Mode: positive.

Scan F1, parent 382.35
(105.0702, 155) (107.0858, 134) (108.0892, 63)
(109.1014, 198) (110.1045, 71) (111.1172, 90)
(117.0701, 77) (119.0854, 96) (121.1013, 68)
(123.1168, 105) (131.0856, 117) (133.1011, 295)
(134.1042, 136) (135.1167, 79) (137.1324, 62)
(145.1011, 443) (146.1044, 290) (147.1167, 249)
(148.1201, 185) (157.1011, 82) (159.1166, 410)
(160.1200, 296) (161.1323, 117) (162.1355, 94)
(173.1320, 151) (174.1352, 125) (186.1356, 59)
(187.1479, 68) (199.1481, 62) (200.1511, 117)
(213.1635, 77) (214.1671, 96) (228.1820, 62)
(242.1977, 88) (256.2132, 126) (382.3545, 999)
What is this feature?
Fragments with one fitting formula: 173.1320 C13H17+, 161.1323 C12H17+, 159.1166 C12H15+, 157.1011 C12H13+, 147.1167 C11H15+, 145.1011 C11H13+, 137.1324 C10H17+, 135.1167 C10H15+, 133.1011 C10H13+, 131.0856 C10H11+, 123.1168 C9H15+, 119.0854 C9H11+, 117.0701 C9H9+, 111.1172 C8H15+, 109.1014 C8H13+, 107.0858 C8H11+, 105.0702 C8H9+. Retention time: 7.4 min.

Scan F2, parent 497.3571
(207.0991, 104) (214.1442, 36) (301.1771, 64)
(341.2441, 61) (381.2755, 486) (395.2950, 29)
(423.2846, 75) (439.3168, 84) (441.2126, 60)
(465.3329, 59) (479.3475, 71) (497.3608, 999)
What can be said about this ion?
No annotation. Retention time: 7.0 min.

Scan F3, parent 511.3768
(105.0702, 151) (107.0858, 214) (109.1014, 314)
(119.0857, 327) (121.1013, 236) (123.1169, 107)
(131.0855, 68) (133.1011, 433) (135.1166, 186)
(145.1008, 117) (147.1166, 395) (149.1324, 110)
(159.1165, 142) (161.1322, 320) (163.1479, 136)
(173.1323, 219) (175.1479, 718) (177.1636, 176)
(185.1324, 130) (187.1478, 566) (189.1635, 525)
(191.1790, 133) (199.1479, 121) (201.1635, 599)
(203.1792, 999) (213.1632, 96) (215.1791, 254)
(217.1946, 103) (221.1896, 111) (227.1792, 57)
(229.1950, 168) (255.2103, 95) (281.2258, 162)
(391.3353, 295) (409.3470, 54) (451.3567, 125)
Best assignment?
Fragments with one fitting formula: 173.1323 C13H17+, 163.1479 C12H19+, 161.1322 C12H17+, 159.1165 C12H15+, 149.1324 C11H17+, 147.1166 C11H15+, 145.1008 C11H13+, 135.1166 C10H15+, 133.1011 C10H13+, 131.0855 C10H11+, 123.1169 C9H15+, 119.0857 C9H11+, 109.1014 C8H13+, 107.0858 C8H11+, 105.0702 C8H9+. Retention time: 7.3 min.

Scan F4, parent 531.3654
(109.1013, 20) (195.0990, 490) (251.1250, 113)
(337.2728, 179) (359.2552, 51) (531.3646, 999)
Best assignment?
Not annotated. Retention time: 7.3 min.

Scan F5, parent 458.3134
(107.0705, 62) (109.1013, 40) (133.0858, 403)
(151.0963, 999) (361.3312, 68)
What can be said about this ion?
Fragments with one fitting formula: 133.0858 C6H13O3+, 107.0705 C4H11O3+. Possible markers: 133.0858 (polyethylene glycol unit). Retention time: 7.0 min.

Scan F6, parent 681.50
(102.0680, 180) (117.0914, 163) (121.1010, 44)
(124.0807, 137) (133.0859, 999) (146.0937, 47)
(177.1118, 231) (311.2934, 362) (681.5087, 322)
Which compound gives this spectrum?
Fragments with one fitting formula: 133.0859 C6H13O3+, 117.0914 C6H13O2+. Possible markers: 133.0859 (polyethylene glycol unit). Retention time: 7.4 min.

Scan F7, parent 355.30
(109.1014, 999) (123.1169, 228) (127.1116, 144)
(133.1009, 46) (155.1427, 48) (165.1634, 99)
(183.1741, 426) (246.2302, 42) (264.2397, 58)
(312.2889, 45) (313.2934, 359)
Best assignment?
Fragments with one fitting formula: 165.1634 C12H21+, 123.1169 C9H15+, 109.1014 C8H13+. Retention time: 6.9 min.

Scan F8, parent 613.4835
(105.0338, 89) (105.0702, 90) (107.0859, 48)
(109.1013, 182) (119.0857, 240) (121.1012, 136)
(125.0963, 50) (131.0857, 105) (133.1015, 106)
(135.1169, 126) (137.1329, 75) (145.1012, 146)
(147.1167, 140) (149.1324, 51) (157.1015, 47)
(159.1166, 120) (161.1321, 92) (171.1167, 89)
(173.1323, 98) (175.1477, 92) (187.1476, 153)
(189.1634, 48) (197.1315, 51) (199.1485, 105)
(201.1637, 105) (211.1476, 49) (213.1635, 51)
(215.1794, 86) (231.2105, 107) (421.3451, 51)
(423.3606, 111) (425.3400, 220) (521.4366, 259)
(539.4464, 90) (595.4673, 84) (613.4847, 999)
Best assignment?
Fragments with one fitting formula: 173.1323 C13H17+, 171.1167 C13H15+, 161.1321 C12H17+, 159.1166 C12H15+, 157.1015 C12H13+, 149.1324 C11H17+, 147.1167 C11H15+, 145.1012 C11H13+, 137.1329 C10H17+, 135.1169 C10H15+, 133.1015 C10H13+, 131.0857 C10H11+, 125.0963 C8H13O+, 119.0857 C9H11+, 109.1013 C8H13+, 107.0859 C8H11+, 105.0702 C8H9+. Retention time: 7.3 min.

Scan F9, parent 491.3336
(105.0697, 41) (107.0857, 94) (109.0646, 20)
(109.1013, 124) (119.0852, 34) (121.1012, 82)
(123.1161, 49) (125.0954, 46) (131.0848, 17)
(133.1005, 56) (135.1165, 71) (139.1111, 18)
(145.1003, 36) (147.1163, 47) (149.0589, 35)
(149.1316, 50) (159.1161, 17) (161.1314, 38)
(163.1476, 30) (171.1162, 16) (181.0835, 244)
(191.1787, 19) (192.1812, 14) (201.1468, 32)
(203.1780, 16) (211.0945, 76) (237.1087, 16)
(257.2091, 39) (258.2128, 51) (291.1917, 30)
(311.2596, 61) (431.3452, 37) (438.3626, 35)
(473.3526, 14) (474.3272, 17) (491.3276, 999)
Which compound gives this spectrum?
Fragments with one fitting formula: 171.1162 C13H15+, 163.1476 C12H19+, 159.1161 C12H15+, 149.1316 C11H17+, 147.1163 C11H15+, 145.1003 C11H13+, 135.1165 C10H15+, 133.1005 C10H13+, 131.0848 C10H11+, 123.1161 C9H15+, 119.0852 C9H11+, 109.1013 C8H13+, 107.0857 C8H11+, 105.0697 C8H9+. Retention time: 7.0 min.

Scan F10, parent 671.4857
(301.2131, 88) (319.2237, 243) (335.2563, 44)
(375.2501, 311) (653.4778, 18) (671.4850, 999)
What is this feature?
Unassigned. Retention time: 7.3 min.

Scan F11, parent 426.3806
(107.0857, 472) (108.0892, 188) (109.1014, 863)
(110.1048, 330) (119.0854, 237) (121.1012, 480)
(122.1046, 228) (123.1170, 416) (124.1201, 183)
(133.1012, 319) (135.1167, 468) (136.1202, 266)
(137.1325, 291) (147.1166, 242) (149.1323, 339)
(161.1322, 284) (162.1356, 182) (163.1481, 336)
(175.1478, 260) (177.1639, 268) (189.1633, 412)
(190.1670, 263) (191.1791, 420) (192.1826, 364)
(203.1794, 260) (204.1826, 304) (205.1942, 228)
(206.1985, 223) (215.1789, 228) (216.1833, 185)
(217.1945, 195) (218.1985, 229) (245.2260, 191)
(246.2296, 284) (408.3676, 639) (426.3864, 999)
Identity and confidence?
The ion is C30H49O+. What was isolated is the M+1 isotope of that ion. Retention time: 7.4 min.

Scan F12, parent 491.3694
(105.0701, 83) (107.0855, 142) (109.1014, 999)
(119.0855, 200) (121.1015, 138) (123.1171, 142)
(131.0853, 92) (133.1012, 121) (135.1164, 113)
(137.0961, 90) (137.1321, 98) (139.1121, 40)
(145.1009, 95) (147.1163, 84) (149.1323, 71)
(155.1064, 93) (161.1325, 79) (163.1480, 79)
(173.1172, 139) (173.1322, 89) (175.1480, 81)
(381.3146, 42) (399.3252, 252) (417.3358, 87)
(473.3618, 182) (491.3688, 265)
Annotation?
Fragments with one fitting formula: 173.1322 C13H17+, 173.1172 C9H17O3+, 163.1480 C12H19+, 161.1325 C12H17+, 149.1323 C11H17+, 147.1163 C11H15+, 145.1009 C11H13+, 137.1321 C10H17+, 137.0961 C9H13O+, 135.1164 C10H15+, 133.1012 C10H13+, 131.0853 C10H11+, 123.1171 C9H15+, 119.0855 C9H11+, 109.1014 C8H13+, 107.0855 C8H11+, 105.0701 C8H9+. Retention time: 7.3 min.

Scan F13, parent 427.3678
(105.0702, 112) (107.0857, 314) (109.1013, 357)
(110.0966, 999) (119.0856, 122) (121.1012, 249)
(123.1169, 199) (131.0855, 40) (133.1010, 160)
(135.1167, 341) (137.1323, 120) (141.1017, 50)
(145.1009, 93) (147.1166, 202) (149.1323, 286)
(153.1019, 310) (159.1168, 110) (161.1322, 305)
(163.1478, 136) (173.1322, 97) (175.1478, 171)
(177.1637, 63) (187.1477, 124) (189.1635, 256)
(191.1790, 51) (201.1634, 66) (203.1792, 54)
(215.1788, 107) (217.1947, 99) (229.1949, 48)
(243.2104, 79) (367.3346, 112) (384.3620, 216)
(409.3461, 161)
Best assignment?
Fragments with one fitting formula: 173.1322 C13H17+, 163.1478 C12H19+, 161.1322 C12H17+, 159.1168 C12H15+, 149.1323 C11H17+, 147.1166 C11H15+, 145.1009 C11H13+, 137.1323 C10H17+, 135.1167 C10H15+, 133.1010 C10H13+, 123.1169 C9H15+, 119.0856 C9H11+, 110.0966 C7H12N+, 109.1013 C8H13+, 107.0857 C8H11+, 105.0702 C8H9+. Retention time: 7.1 min.

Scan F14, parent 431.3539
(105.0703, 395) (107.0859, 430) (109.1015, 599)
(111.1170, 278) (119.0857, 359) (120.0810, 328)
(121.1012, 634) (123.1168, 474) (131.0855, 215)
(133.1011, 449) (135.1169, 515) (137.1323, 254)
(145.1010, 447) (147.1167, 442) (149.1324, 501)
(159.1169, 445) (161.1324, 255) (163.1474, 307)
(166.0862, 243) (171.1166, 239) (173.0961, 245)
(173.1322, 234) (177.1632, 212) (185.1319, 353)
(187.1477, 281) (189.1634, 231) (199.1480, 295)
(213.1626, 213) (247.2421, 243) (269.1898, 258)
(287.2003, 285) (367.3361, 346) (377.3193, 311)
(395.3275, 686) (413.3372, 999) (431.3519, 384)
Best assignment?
Fragments with one fitting formula: 173.1322 C13H17+, 171.1166 C13H15+, 163.1474 C12H19+, 161.1324 C12H17+, 159.1169 C12H15+, 149.1324 C11H17+, 147.1167 C11H15+, 145.1010 C11H13+, 137.1323 C10H17+, 135.1169 C10H15+, 133.1011 C10H13+, 131.0855 C10H11+, 123.1168 C9H15+, 120.0810 C8H10N+, 119.0857 C9H11+, 111.1170 C8H15+, 109.1015 C8H13+, 107.0859 C8H11+, 105.0703 C8H9+. Possible markers: 120.0810 (phenylalanine immonium). Retention time: 7.0 min.

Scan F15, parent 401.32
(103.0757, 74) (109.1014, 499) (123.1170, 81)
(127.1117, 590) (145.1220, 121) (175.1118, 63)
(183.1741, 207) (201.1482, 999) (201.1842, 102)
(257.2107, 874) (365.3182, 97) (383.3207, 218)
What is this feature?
Fragments with one fitting formula: 127.1117 C8H15O+, 123.1170 C9H15+, 109.1014 C8H13+, 103.0757 C5H11O2+. Retention time: 7.4 min.

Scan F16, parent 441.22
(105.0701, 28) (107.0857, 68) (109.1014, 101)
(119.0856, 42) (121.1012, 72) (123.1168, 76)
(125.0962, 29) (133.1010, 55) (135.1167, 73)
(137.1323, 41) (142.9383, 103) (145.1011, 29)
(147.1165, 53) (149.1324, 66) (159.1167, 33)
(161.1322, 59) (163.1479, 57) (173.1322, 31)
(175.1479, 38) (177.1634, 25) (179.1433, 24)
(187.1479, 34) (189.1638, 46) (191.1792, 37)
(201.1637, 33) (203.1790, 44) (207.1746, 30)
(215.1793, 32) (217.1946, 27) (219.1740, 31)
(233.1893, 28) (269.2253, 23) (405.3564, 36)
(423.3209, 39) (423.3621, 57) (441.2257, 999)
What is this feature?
Fragments with one fitting formula: 173.1322 C13H17+, 163.1479 C12H19+, 161.1322 C12H17+, 159.1167 C12H15+, 149.1324 C11H17+, 147.1165 C11H15+, 145.1011 C11H13+, 137.1323 C10H17+, 135.1167 C10H15+, 133.1010 C10H13+, 125.0962 C8H13O+, 123.1168 C9H15+, 119.0856 C9H11+, 109.1014 C8H13+, 107.0857 C8H11+, 105.0701 C8H9+. Retention time: 6.9 min.

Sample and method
Listed for the study as a whole: Homo sapiens, Felis catus
MS platform: qExactive
Preparation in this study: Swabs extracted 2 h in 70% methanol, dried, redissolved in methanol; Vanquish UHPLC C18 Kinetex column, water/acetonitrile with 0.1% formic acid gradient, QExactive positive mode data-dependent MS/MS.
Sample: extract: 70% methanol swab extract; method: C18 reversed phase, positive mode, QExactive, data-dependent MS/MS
Title: Fermentation Festival Samples GNPS
Accession: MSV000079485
